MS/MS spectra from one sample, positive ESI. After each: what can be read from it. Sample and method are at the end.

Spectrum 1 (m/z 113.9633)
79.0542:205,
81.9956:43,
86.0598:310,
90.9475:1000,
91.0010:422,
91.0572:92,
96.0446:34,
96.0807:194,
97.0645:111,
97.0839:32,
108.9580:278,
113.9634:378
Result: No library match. No formula scored well. Observed at 3.0 min.

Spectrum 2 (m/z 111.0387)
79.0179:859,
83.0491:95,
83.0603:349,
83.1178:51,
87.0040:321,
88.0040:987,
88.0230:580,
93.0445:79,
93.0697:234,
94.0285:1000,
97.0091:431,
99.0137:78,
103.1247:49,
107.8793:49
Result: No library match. No formula scored well. Observed at 3.0 min.

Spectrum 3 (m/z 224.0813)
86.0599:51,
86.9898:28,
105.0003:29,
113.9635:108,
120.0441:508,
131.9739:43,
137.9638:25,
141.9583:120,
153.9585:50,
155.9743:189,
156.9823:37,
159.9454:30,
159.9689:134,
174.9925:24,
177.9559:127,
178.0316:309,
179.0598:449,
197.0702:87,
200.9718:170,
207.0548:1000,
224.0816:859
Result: [M+H]+ of C13H9N3O; best candidate, uncertain: phenazine-1-carboxamide, NC(=O)c1cccc2nc3ccccc3nc12. This scan alone may not settle the call. Observed at 3.0 min.
Peak assignments: 224.0816 C13H10N3O+ (precursor); 207.0548 C13H7N2O+; 197.0702 C12H9N2O+; 179.0598 C12H7N2+; 120.0441 C7H6NO+
Chance of each structure for C13H9N3O [M+H]+: phenazine-1-carboxamide, NC(=O)c1cccc2nc3ccccc3nc12, p=0.61; something else, p=0.39

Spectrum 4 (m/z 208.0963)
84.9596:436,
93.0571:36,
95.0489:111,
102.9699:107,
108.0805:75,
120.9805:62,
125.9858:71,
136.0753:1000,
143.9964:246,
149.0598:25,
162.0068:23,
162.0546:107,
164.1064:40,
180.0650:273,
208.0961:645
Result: Likely formula C11H13NO3 ([M+H]+, ion C11H14NO3+). Observed at 3.2 min.
Peak assignments: 208.0961 C11H14NO3+ (precursor); 180.0650 C9H10NO3+; 162.0546 C9H8NO2+; 136.0753 C8H10NO+; 108.0805 C7H10N+; 95.0489 C6H7O+
Chance of each structure for C11H13NO3 [M+H]+: ethyl 4-[formyl(methyl)amino]benzoate, CCOC(=O)c1ccc(N(C)C=O)cc1, p=0.29; ethyl N-(4-formylphenyl)-N-methylcarbamate, CCOC(=O)N(C)c1ccc(C=O)cc1, p=0.04; something else, p=0.67

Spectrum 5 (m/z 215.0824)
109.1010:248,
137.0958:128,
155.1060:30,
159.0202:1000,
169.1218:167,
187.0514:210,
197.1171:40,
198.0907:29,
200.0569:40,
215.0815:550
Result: [M+H]+ of C10H15O3P; best candidate, uncertain: diethoxyphosphorylbenzene, CCOP(=O)(OCC)c1ccccc1. Observed at 3.2 min.
Peak assignments: 215.0815 C10H16O3P+ (precursor); 187.0514 C8H12O3P+; 159.0202 C6H8O3P+; 109.1010 C8H13+
Chance of each structure for C10H15O3P [M+H]+: diethoxyphosphorylbenzene, CCOP(=O)(OCC)c1ccccc1, p=0.53; something else, p=0.47

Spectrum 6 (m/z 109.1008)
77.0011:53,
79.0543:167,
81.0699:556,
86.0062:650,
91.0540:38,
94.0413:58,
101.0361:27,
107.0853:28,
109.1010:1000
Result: Ion formula C8H13+; adduct and structure open. May be an in-source fragment. Observed at 3.2 min.
Peak assignments: 109.1010 C8H13+ (precursor); 81.0699 C6H9+; 79.0543 C6H7+

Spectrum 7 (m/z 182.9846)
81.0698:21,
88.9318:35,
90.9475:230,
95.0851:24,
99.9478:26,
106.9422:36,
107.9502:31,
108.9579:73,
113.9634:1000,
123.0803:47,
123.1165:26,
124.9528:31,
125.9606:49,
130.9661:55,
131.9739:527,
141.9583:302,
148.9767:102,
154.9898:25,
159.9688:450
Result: Reads as inorganic or metal-containing ion. Observed at 3.2 min.

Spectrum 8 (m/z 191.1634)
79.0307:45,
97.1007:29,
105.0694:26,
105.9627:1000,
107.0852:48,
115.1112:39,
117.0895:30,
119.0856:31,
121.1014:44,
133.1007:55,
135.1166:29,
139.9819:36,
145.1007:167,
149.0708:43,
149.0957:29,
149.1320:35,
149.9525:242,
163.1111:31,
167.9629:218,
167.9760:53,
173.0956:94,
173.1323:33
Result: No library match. No formula scored well. Observed at 3.3 min.

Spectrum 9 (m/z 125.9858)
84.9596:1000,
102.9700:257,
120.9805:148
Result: Reads as calcium adduct ion (CaC3H4NO2+). Observed at 3.3 min.

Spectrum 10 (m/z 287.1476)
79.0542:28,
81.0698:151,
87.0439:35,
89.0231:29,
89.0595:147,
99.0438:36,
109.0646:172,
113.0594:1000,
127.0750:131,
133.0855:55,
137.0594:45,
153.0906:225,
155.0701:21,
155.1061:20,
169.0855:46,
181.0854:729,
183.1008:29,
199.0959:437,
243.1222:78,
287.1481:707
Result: Best ion formula, uncertain: C14H23O6+. The call may need more than this one scan. Observed at 3.3 min.
Peak assignments: 287.1481 C14H23O6+ (precursor); 243.1222 C12H19O5+; 199.0959 C10H15O4+; 181.0854 C10H13O3+; 169.0855 C9H13O3+; 153.0906 C9H13O2+; 137.0594 C8H9O2+; 133.0855 C6H13O3+; 127.0750 C7H11O2+; 113.0594 C6H9O2+; 109.0646 C7H9O+; 89.0595 C4H9O2+; 81.0698 C6H9+
Chance of each structure for C14H22O6 [M+H]+: C=C(C)C(=O)OCCOCCOCCOC(=O)C(=C)C, p=0.37; something else, p=0.63

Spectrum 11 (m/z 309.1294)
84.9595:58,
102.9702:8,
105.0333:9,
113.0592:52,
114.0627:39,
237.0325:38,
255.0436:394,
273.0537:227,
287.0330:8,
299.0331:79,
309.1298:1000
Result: Ion formula C14H22NaO6+; adduct and structure open. Another ion of the same compound would help confirm this. Observed at 3.3 min.

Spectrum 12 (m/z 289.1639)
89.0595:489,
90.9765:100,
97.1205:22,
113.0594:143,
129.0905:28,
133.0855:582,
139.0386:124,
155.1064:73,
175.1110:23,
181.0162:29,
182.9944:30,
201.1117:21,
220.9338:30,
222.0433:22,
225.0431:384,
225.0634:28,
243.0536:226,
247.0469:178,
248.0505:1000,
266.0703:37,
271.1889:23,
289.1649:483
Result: Ion formula C14H25O6+; adduct and structure open. This scan alone may not settle the call. Observed at 3.3 min.

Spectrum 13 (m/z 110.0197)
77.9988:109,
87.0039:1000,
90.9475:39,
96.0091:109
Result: Reads as magnesium adduct ion (MgC2H4N3O+). Observed at 3.4 min.

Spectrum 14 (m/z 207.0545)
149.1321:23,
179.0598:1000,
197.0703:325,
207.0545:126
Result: Likely phenazine-1-carboxylic acid, O=C(O)c1cccc2nc3ccccc3nc12 (C13H8N2O2, [M+H-H2O]+). Observed at 3.4 min.
Peak assignments: 207.0545 C13H7N2O+ (precursor); 179.0598 C12H7N2+
Chance of each structure for C13H8N2O2 [M+H-H2O]+: phenazine-1-carboxylic acid, O=C(O)c1cccc2nc3ccccc3nc12, p=0.88; something else, p=0.12

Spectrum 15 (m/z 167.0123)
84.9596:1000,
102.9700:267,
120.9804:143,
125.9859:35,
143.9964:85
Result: Reads as inorganic or metal-containing ion. Observed at 3.4 min.

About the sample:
Organism or sample type: Homo sapiens
MS platform: Q Exactive
Extract: methanol-water (1:1)
Material: tooth powder
Clinical group: no disease reported
Method: C18 reverse phase, ESI positive, Q Exactive
Study: phase2 1000 teeth
Tags: Teeth, Stains
Repository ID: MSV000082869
